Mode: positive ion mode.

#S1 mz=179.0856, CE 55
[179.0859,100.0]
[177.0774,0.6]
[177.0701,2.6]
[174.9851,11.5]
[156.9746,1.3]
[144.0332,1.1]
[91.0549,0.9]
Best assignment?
Composition C14H11+; not identified further. A better scan would help confirm this. It comes off at 6.1 min.

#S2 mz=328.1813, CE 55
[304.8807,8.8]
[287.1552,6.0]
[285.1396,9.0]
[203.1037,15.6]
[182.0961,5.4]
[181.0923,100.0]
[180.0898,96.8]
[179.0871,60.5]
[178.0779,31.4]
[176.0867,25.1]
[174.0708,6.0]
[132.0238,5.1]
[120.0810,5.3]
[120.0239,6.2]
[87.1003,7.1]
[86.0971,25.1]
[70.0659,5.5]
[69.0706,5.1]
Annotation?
Fragments with one fitting formula: 120.0810 C8H10N+, 86.0971 C5H12N+, 70.0659 C4H8N+, 69.0706 C5H9+. Often a marker: 86.0971 (leucine or isoleucine immonium); isomers are possible. It comes off at 6.1 min.

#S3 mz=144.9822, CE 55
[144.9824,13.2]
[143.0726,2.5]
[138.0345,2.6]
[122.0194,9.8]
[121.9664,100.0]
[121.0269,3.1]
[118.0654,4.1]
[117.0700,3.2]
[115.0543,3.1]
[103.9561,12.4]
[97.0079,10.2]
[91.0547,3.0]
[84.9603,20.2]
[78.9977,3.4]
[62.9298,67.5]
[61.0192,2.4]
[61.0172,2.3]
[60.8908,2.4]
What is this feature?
Reads as inorganic or metal-containing ion. (p = 0.80). It comes off at 6.1 min.

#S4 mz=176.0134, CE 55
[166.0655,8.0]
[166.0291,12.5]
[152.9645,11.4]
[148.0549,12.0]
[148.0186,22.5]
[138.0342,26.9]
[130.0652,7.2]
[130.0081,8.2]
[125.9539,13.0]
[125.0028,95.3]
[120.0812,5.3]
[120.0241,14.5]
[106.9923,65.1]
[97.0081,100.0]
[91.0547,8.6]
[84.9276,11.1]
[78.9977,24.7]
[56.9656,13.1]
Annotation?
Composition C12H2NO+; not identified further. May be an in-source fragment. It comes off at 6.1 min.

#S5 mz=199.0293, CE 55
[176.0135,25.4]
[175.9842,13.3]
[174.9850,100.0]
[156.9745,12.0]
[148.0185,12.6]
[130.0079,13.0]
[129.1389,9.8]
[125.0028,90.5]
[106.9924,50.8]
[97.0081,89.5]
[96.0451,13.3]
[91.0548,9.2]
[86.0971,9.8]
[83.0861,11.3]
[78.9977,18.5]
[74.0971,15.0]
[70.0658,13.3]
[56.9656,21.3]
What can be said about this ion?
Fragments with one fitting formula: 96.0451 C5H6NO+, 91.0548 C7H7+. It comes off at 6.1 min.

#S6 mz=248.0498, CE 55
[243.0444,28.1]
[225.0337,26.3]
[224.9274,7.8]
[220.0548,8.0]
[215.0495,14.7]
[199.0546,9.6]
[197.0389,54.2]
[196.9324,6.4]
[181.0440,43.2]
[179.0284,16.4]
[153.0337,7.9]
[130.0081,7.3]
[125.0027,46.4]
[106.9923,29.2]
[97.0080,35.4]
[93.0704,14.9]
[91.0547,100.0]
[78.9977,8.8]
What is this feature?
Fragments with one fitting formula: 93.0704 C7H9+, 91.0547 C7H7+. Often a marker: 91.0547 (benzyl or tropylium); isomers are possible. It comes off at 6.1 min.

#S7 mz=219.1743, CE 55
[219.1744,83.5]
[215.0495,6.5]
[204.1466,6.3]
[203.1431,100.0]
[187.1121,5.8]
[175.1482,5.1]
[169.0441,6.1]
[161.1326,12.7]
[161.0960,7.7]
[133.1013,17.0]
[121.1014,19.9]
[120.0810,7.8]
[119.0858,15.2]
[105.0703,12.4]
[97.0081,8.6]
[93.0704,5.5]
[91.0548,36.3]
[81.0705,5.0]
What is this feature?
Tentatively 3,5-Di-tert-butyl-4-hydroxybenzyl alcohol, CC(C)(C)c1cc(CO)cc(C(C)(C)C)c1O (C15H24O2, [M+H-H2O]+). Class: Benzene and substituted derivatives. (p = 0.54). It comes off at 6.1 min.
Ranked candidates for C15H24O2 [M+H-H2O]+: 3,5-Di-tert-butyl-4-hydroxybenzyl alcohol, CC(C)(C)c1cc(CO)cc(C(C)(C)C)c1O 0.54; 2,6-di-tert-butyl-4-methoxyphenol, COc1cc(C(C)(C)C)c(O)c(C(C)(C)C)c1 0.03; something else 0.43
Peaks: 81.0705: C6H9+ (C9H14O lost); 91.0548: C7H7+ (C8H16O lost); 93.0704: C7H9+ (C8H14O lost); 105.0703: C8H9+ (C7H14O lost); 119.0858: C9H11+ (C6H12O lost); 121.1014: C9H13+ (C6H10O lost); 133.1013: C10H13+ (C5H10O lost); 161.0960: C11H13O+ (C4H10 lost); 161.1326: C12H17+ (C3H6O lost); 175.1482: C13H19+ (C2H4O lost); 203.1431: C14H19O+ (CH4 lost); 219.1744: precursor

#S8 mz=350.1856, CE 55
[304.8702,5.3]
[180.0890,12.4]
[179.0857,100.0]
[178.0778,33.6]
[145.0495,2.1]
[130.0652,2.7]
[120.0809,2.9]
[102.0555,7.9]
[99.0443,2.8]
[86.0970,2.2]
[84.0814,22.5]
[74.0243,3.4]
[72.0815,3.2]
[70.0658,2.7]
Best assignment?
Fragments with one fitting formula: 102.0555 C4H8NO2+, 84.0814 C5H10N+. Often a marker: 84.0814 (lysine or pipecolate immonium); isomers are possible. It comes off at 6.1 min.

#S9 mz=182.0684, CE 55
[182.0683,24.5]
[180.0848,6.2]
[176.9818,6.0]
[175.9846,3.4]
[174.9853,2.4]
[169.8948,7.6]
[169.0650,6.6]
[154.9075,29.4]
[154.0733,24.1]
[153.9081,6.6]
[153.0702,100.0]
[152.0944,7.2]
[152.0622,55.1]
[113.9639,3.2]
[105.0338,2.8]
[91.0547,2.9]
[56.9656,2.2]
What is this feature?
Tentatively Fluorenone, O=C1c2ccccc2-c2ccccc21 (C13H8O, [M+H]+). What was isolated is the M+1 isotope of that ion. (p = 0.58). It comes off at 6.2 min.

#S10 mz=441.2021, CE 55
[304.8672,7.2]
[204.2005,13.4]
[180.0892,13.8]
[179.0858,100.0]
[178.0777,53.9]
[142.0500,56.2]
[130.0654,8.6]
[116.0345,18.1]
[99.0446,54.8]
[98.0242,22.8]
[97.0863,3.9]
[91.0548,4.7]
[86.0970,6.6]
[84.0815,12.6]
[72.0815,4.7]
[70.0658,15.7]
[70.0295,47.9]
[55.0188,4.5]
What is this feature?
Best ion formula, uncertain: C24H29N2O6+. (p = 0.61). It comes off at 6.2 min.
Ranked candidates for C24H29N2O6 [M]+: C[N+](C)(C)CCOC(=O)CCNC(=O)OC(=O)OCC1c2ccccc2-c2ccccc21 (in silico) 0.15; something else 0.85
Peaks: 55.0188: C3H3O+; 70.0295: C3H4NO+; 70.0658: C4H8N+; 72.0815: C4H10N+; 84.0815: C5H10N+; 86.0970: C5H12N+; 91.0548: C7H7+; 98.0242: C4H4NO2+; 99.0446: C5H7O2+; 116.0345: C4H6NO3+; 130.0654: C9H8N+; 142.0500: C6H8NO3+; 178.0777: C14H10+•; 179.0858: C14H11+

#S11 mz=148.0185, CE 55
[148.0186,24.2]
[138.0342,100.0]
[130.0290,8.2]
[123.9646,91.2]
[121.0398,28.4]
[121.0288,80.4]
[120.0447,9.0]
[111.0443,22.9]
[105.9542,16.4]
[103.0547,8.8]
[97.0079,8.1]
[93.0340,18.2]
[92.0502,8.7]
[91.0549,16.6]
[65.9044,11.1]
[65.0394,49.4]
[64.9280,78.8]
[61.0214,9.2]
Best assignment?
No annotation. It comes off at 6.2 min.

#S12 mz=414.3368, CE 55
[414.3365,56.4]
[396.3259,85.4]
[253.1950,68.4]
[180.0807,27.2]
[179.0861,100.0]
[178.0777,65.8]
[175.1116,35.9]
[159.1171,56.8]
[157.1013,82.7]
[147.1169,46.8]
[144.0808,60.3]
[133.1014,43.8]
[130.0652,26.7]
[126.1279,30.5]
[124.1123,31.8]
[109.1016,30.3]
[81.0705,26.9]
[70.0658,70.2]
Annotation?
Tentatively Solasodine, CC1CCC2(NC1)OC1CC3C4CC=C5CC(O)CCC5(C)C4CCC3(C)C1C2C or a related isomer (C27H43NO2, [M+H]+). Class: Steroids and steroid derivatives. (p = 0.63). It comes off at 6.2 min.
Ranked candidates for C27H43NO2 [M+H]+: Solasodine, CC1CCC2(NC1)OC1CC3C4CC=C5CC(O)CCC5(C)C4CCC3(C)C1C2C 0.20; CC1=C(CCC(C)CN)OC2CC3C4CC=C5CC(O)CCC5(C)C4CCC3(C)C12 0.04; something else 0.76
Peaks: 70.0658: C4H8N+; 81.0705: C6H9+; 109.1016: C8H13+; 124.1123: C8H14N+; 126.1279: C8H16N+; 130.0652: C9H8N+; 133.1014: C10H13+; 144.0808: C10H10N+; 147.1169: C11H15+; 157.1013: C12H13+; 159.1171: C12H15+; 175.1116: C12H15O+; 178.0777: C14H10+•; 179.0861: C14H11+; 180.0807: C13H10N+; 414.3365: precursor

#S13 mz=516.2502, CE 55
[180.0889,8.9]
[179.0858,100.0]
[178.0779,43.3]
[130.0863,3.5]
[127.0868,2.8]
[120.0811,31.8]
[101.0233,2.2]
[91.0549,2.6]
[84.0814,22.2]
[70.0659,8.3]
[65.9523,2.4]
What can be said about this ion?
Tentatively CNCCCC(NC(=O)C(Cc1ccccc1)NC(=O)OCC1c2ccccc2-c2ccccc21)C(=O)O or a related isomer (C30H33N3O5, [M+H]+). (p = 0.52). It comes off at 6.2 min.
Peaks: 70.0659: C4H8N+; 84.0814: C5H10N+; 120.0811: C8H10N+; 178.0779: C14H10+•; 179.0858: C14H11+

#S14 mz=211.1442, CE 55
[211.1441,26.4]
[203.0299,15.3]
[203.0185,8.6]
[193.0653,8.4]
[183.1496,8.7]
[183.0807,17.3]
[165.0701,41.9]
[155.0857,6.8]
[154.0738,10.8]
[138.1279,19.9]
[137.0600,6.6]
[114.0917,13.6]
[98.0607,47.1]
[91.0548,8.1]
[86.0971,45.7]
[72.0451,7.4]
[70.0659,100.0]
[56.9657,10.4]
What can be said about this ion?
Tentatively Cyclo(proline-leucine), CC(C)CC1NC(=O)C2CCCN2C1=O or a related isomer (C11H18N2O2, [M+H]+). Class: Carboxylic acids and derivatives. (p = 0.58). It comes off at 6.2 min.
Ranked candidates for C11H18N2O2 [M+H]+: Cyclo(proline-leucine), CC(C)CC1NC(=O)C2CCCN2C1=O 0.58; CCCCC1NC(=O)C2CCCN2C1=O 0.04; something else 0.38
Peaks: 70.0659: C4H8N+ (C7H11NO2 lost); 72.0451: C3H6NO+ (C8H13NO lost); 86.0971: C5H12N+ (C6H7NO2 lost); 91.0548: C7H7+ (C4H12N2O2 lost); 98.0607: C5H8NO+ (C6H11NO lost); 114.0917: C6H12NO+ (C5H7NO lost); 137.0600: C8H9O2+ (C3H10N2 lost); 138.1279: C9H16N+ (C2H3NO2 lost); 154.0738: C7H10N2O2+•; 183.1496: C10H19N2O+ (CO lost); 211.1441: precursor

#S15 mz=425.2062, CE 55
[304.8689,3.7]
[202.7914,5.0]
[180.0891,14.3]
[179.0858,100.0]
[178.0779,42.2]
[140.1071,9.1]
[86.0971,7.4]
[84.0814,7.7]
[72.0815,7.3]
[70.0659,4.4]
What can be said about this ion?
Tentatively CC(=O)N(C)CCCCC(NC(=O)OCC1c2ccccc2-c2ccccc21)C(=O)O or a related isomer (C24H28N2O5, [M+H]+). (p = 0.51). It comes off at 6.2 min.
Peaks: 70.0659: C4H8N+; 72.0815: C4H10N+; 84.0814: C5H10N+; 86.0971: C5H12N+; 140.1071: C8H14NO+; 178.0779: C14H10+•; 179.0858: C14H11+

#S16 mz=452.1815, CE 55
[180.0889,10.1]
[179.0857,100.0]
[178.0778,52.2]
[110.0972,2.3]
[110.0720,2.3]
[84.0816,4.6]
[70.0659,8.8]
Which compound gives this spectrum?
Best ion formula, uncertain: C24H26N3O6+. (p = 0.66). It comes off at 6.2 min.
Peaks: 70.0659: C4H8N+; 84.0816: C5H10N+; 178.0778: C14H10+•; 179.0857: C14H11+

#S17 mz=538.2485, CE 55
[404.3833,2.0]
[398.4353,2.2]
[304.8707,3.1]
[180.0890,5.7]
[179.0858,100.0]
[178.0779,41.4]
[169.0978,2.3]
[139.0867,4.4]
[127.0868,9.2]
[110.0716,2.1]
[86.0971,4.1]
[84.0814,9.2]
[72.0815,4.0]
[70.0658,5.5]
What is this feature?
Formula candidates: C28H36N5O4S+, score 0.09. Fragments with one fitting formula: 127.0868 C6H11N2O+, 84.0814 C5H10N+, 70.0658 C4H8N+. It comes off at 6.2 min.

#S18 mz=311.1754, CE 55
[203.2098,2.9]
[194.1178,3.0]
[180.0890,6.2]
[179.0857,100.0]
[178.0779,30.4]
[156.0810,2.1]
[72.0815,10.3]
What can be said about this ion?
Tentatively NCCCCNC(=O)OCC1c2ccccc2-c2ccccc21 or a related isomer (C19H22N2O2, [M+H]+). (p = 0.52). It comes off at 6.2 min.
Ranked candidates for C19H22N2O2 [M+H]+: NCCCCNC(=O)OCC1c2ccccc2-c2ccccc21 0.46; something else 0.54
Peaks: 72.0815: C4H10N+; 178.0779: C14H10+•; 179.0857: C14H11+ (C5H12N2O2 lost)

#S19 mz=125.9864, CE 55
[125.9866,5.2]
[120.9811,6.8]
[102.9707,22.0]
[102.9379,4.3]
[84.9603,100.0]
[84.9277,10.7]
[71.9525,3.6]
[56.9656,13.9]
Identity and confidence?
Reads as calcium adduct ion (CaC3H4NO2+). (p = 0.65). It comes off at 6.2 min.

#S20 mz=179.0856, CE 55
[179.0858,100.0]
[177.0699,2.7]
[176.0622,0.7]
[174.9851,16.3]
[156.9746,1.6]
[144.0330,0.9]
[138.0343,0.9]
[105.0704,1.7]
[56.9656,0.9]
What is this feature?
Composition C14H11+; not identified further. May be an in-source fragment. It comes off at 6.2 min.

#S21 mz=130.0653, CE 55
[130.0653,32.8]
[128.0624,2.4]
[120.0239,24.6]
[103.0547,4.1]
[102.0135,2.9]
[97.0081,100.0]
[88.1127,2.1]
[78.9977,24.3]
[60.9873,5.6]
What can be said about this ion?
Composition C9H8N+; not identified further. Much of the strong signal is not assigned to this ion. The spectrum may be mixed. It comes off at 6.3 min.

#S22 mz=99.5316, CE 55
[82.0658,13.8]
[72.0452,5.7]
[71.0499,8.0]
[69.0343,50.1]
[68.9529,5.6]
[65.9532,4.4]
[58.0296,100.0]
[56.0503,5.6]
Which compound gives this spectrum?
Unassigned. The spectrum may be mixed. It comes off at 6.3 min.

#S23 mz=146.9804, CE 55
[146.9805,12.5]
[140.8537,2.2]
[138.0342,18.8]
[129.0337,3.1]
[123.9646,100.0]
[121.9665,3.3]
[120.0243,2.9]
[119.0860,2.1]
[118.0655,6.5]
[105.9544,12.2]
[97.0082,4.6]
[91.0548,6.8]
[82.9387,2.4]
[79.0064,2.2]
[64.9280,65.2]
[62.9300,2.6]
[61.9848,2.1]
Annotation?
Reads as inorganic or metal-containing ion. (p = 0.80). It comes off at 6.3 min.

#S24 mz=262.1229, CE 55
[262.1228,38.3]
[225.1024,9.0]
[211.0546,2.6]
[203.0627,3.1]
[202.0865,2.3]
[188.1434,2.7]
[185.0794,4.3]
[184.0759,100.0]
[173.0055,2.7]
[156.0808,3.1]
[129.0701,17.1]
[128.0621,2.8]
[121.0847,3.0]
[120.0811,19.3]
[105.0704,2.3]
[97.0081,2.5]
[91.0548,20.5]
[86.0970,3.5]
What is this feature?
Formula candidates: C18H16NO+, score 0.94. Top candidate: [M+H]+ of C18H15NO. Assuming C18H16NO+: assigned ions: 184.0759 C12H10NO+, 129.0701 C10H9+, 120.0811 C8H10N+, 91.0548 C7H7+. Mass differences fit C6H6 to 184.0759. It comes off at 6.3 min.

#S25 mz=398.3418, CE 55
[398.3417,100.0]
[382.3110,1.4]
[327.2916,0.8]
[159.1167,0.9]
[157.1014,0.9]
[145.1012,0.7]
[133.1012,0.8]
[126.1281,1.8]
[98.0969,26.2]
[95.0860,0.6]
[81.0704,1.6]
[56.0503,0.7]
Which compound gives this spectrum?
Tentatively Solanidine, CC1CCC2C(C)C3C(CC4C5CC=C6CC(O)CCC6(C)C5CCC43C)N2C1 or a related isomer (C27H43NO, [M+H]+). (p = 0.66). It comes off at 6.3 min.
Ranked candidates for C27H43NO [M+H]+: Solanidine, CC1CCC2C(C)C3C(CC4C5CC=C6CC(O)CCC6(C)C5CCC43C)N2C1 0.48; CC1CCC2C(C)C3(C)C4CCC5C(CC=C6CC(O)CCC65C)C4CC3N2C1 0.07; CC1CCC2C(C)C3CCC4C5CC=C6CC(O)CCC6(C)C5CCC34CN2C1 0.06; Veralinine, CC1CCC(C(C)C2(C)CCC3C2=CCC2C3CC=C3CC(O)CCC32C)NC1 0.05; CC1CCC2C(C)C3CCC4C(CC5C4CC=C4CC(O)CCC45C)C3CN2C1 0.04; something else 0.30
Peaks: 81.0704: C6H9+; 98.0969: C6H12N+; 126.1281: C8H16N+; 382.3110: C26H40NO+ (CH4 lost); 398.3417: precursor

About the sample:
Species: Bacteroides thetaiotaomicron
MS platform: Thermo Q-Exactive HF
Strain: ATCC 29148
Method: Fmoc-derivatization-LC-HRMS
Time: 24 h
Material: microbial cells
Treatment: 13C-labelled inulin tracer
Run details: sample source: Bacteroides thetaiotaomicron cells
Data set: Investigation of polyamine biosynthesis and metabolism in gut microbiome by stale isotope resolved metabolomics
